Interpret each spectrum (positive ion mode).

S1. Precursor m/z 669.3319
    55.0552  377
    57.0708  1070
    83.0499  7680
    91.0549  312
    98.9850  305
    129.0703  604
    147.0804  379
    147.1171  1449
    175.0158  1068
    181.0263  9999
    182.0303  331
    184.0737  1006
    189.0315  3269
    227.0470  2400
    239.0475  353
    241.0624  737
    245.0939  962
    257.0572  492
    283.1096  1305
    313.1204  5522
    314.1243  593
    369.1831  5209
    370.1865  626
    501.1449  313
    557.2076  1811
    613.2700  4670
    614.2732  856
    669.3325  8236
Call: Likely formula C34H54O9P2 ([M+H]+, ion C34H55O9P2+). tR 2.2 min.
Assigned peaks: 669.3325: C34H55O9P2+ (precursor) | 613.2700: C30H47O9P2+ (loss of C4H8) | 557.2076: C26H39O9P2+ (loss of C8H16) | 369.1831: C19H30O5P+ | 313.1204: C15H22O5P+ | 283.1096: C14H20O4P+ | 257.0572: C11H14O5P+ | 245.0939: C11H18O4P+ | 241.0624: C11H14O4P+ | 227.0470: C10H12O4P+ | 189.0315: C7H10O4P+ | 181.0263: C5H10O5P+ | 175.0158: C6H8O4P+ | 147.1171: C11H15+ | 129.0703: C10H9+ | 83.0499: C5H7O+ | 57.0708: C4H9+
Ranked candidates for C34H54O9P2 [M+H]+: COP(=O)(OCC1(CO)COP(=O)(Oc2ccc(C(C)(C)C)cc2C(C)(C)C)OC1)Oc1ccc(C(C)(C)C)cc1C(C)(C)C (in silico), p=0.19 | other, p=0.81

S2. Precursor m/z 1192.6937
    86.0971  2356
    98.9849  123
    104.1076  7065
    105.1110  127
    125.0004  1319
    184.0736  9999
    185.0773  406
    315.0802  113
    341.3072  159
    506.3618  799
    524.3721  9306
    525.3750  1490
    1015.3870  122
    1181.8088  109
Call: Low-mass fragments fit 104.1076 C5H14NO+, 86.0971 C5H12N+. Often a marker: 104.1076 (choline); isomers are possible. tR 2.2 min.

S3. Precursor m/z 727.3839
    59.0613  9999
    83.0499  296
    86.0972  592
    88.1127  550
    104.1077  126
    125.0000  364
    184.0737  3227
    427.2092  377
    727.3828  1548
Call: Best ion formula, uncertain: C36H61N2O9P2+. This ion alone may not settle the call. tR 2.1 min.
Assigned peaks: 727.3828: C36H61N2O9P2+ (precursor) | 88.1127: C5H14N+ | 86.0972: C5H12N+ | 59.0613: C2H7N2+

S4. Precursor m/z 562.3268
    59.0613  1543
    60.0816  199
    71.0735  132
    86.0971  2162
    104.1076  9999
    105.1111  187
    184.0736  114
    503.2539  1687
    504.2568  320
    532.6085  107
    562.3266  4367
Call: A weak lead: LPC 18:0, C26H54NO7P, [M+K]+. tR 2.1 min.
Assigned peaks: 562.3266: C26H54KNO7P+ (precursor) | 503.2539: C23H45KO7P+ (loss of C3H9N) | 104.1076: C5H14NO+ | 86.0971: C5H12N+

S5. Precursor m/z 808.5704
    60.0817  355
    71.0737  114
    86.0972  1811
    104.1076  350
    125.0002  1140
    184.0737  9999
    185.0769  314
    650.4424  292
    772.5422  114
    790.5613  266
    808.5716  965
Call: Tentatively CCCCCCCCCCCCCCCC(=O)OCC(COP(=O)([O-])OCC[N+](C)(C)C)OC(=O)CCCCCCCC1OOC(CCCCCCCC)O1 or a related isomer (C42H82NO11P, [M+H]+). Class: Glycerophospholipids. tR 2.2 min.
Assigned peaks: 808.5716: C42H83NO11P+ (precursor) | 125.0002: C2H6O4P+ | 86.0972: C5H12N+
Ranked candidates for C42H82NO11P [M+H]+: CCCCCCCCCCCCCCCC(=O)OCC(COP(=O)([O-])OCC[N+](C)(C)C)OC(=O)CCCCCCCC1OOC(CCCCCCCC)O1, p=0.27 | other, p=0.73

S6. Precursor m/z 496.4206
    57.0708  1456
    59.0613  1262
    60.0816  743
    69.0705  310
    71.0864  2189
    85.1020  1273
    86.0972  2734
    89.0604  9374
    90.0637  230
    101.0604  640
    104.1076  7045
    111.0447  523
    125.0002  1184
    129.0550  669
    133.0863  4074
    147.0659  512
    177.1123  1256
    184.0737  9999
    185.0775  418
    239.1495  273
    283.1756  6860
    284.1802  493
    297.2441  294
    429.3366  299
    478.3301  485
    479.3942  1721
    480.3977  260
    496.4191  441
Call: Neutral losses: NH3 to 479.3942. Low-mass fragments fit 104.1076 C5H14NO+, 89.0604 C4H9O2+, 86.0972 C5H12N+, 85.1020 C6H13+, 71.0864 C5H11+, 60.0816 C3H10N+, 59.0613 C2H7N2+, 57.0708 C4H9+. Often a marker: 104.1076 (choline), 89.0604 (polyethylene glycol unit); isomers are possible. tR 2.2 min.

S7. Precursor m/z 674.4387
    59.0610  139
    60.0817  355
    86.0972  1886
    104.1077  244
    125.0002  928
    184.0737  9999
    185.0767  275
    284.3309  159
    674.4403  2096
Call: Best ion formula, uncertain: C35H65NO9P+. Class: Glycerophospholipids. tR 2.2 min.
Assigned peaks: 674.4403: C35H65NO9P+ (precursor) | 125.0002: C2H6O4P+ | 86.0972: C5H12N+

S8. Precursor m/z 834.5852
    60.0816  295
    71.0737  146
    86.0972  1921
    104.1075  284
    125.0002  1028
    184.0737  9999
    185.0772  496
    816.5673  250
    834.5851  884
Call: A weak lead: PC 36:2;O3, C44H84NO11P, [M+H]+. tR 2.2 min.
Assigned peaks: 834.5851: C44H85NO11P+ (precursor) | 125.0002: C2H6O4P+ | 86.0972: C5H12N+

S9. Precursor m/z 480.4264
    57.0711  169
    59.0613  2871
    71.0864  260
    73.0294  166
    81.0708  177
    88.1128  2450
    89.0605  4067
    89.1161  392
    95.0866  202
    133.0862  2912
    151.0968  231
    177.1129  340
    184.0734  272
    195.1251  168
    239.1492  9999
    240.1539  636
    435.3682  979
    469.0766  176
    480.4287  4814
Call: Best ion formula, uncertain: C26H58NO6+. tR 2.2 min.
Assigned peaks: 480.4287: C26H58NO6+ (precursor) | 435.3682: C24H51O6+ (loss of C2H7N) | 239.1492: C10H23O6+

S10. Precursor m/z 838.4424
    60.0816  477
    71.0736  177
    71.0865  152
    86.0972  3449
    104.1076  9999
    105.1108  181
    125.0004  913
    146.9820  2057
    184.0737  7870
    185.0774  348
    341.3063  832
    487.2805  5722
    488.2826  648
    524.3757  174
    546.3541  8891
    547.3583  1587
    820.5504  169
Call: Low-mass fragments fit 104.1076 C5H14NO+, 86.0972 C5H12N+. Often a marker: 104.1076 (choline); isomers are possible. tR 2.1 min.

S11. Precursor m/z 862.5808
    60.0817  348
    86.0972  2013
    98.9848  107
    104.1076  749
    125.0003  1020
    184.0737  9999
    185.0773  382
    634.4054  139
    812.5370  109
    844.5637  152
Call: Low-mass fragments fit 104.1076 C5H14NO+, 86.0972 C5H12N+. tR 2.1 min.

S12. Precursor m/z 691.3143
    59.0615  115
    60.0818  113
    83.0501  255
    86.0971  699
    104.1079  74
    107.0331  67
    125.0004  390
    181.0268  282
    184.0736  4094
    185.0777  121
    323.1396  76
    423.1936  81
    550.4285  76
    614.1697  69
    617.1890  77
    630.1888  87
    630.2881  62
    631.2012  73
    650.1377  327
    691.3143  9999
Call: Low-mass fragments fit 86.0971 C5H12N+, 83.0501 C5H7O+. tR 2.2 min.

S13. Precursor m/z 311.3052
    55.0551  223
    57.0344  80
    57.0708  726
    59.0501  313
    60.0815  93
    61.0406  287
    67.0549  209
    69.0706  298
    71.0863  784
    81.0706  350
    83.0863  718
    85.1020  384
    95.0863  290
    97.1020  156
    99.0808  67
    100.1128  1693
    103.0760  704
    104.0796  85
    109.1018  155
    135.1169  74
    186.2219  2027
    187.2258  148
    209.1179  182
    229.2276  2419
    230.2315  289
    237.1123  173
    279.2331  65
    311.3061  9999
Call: [M+H]+ of C19H38N2O; probably 1-cyclohexyl-3-dodecylurea, CCCCCCCCCCCCNC(=O)NC1CCCCC1 or a near isomer. tR 2.1 min.
Assigned peaks: 311.3061: C19H39N2O+ (precursor) | 229.2276: C13H29N2O+ (loss of C6H10) | 186.2219: C12H28N+ (loss of C7H11NO) | 109.1018: C8H13+ | 100.1128: C6H14N+ | 97.1020: C7H13+ | 95.0863: C7H11+ | 85.1020: C6H13+ | 83.0863: C6H11+ | 81.0706: C6H9+ | 71.0863: C5H11+ | 69.0706: C5H9+ | 67.0549: C5H7+ | 59.0501: C3H7O+ | 57.0708: C4H9+ | 55.0551: C4H7+
Ranked candidates for C19H38N2O [M+H]+: 1-cyclohexyl-3-dodecylurea, CCCCCCCCCCCCNC(=O)NC1CCCCC1, p=0.78 | other, p=0.22

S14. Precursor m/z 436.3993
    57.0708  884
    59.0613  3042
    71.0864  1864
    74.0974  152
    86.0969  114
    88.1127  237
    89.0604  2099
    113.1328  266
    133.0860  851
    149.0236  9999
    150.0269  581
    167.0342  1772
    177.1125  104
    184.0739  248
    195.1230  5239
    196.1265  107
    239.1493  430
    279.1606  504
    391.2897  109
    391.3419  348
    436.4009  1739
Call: Best ion formula, uncertain: C24H54NO5+. tR 2.2 min.

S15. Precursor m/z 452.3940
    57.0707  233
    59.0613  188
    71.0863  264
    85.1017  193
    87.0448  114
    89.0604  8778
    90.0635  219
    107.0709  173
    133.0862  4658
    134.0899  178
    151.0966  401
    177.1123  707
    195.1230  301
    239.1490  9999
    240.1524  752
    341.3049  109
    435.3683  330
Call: [M+NH4]+ of C24H50O6; probably CCCCCCCCCCCCCCOCCOCCOCCOCCOCCO or a near isomer. Class: Organooxygen compounds. tR 2.1 min.
Assigned peaks: 239.1490: C10H23O6+ | 151.0966: C6H15O4+
Ranked candidates for C24H50O6 [M+NH4]+: CCCCCCCCCCCCCCOCCOCCOCCOCCOCCO, p=0.75 | other, p=0.25

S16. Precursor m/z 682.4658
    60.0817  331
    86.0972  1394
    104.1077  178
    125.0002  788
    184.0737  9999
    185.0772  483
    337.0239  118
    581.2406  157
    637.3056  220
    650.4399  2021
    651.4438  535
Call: Neutral losses: CH4O to 650.4399. Low-mass fragments fit 86.0972 C5H12N+. tR 2.2 min.

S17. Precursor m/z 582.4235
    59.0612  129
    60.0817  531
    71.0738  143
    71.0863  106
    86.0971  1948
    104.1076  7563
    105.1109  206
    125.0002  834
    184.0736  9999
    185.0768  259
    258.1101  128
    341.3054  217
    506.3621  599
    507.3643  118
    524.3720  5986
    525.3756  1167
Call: Low-mass fragments fit 104.1076 C5H14NO+, 86.0971 C5H12N+, 60.0817 C3H10N+. Often a marker: 104.1076 (choline); isomers are possible. tR 2.1 min.

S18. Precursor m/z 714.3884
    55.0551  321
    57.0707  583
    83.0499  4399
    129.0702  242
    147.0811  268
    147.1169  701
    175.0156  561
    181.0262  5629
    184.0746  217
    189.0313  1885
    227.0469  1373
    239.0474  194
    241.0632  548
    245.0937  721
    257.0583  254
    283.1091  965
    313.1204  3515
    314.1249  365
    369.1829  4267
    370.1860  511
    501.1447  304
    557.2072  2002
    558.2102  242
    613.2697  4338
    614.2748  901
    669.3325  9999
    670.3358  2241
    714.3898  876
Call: Neutral losses: C2H7N to 669.3325. Low-mass fragments fit 147.1169 C11H15+, 83.0499 C5H7O+, 57.0707 C4H9+. tR 2.2 min.

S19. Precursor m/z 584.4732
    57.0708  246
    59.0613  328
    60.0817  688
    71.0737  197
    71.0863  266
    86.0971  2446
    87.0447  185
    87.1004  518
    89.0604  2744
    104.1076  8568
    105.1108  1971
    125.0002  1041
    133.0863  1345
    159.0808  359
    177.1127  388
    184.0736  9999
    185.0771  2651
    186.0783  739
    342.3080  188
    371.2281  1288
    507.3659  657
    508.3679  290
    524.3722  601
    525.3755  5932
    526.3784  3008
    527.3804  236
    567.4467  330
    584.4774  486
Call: Low-mass fragments fit 104.1076 C5H14NO+, 89.0604 C4H9O2+, 86.0971 C5H12N+, 60.0817 C3H10N+. Often a marker: 104.1076 (choline), 89.0604 (polyethylene glycol unit); isomers are possible. tR 2.1 min.

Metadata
Organism: Homo sapiens
Study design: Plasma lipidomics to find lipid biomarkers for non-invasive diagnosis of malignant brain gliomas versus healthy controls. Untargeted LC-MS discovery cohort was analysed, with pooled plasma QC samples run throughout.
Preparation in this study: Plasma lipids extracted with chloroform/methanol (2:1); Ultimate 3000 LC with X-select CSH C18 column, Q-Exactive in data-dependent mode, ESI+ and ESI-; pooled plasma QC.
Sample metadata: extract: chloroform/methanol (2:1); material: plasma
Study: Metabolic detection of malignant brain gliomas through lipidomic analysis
